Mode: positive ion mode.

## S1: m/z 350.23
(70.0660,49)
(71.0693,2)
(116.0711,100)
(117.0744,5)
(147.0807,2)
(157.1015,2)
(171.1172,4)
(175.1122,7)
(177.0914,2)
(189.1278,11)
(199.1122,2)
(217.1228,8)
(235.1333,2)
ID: Low-mass fragments fit 116.0711 C5H10NO2+, 70.0660 C4H8N+. Possible markers: 70.0660 (proline immonium). No confident formula. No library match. Elutes at 331 s.

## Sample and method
Organism or sample type: Aspergillus aculeatus
MS platform: Q Exactive
Dataset: FAC-MS A terreus
Keywords: FAC-MS
Repository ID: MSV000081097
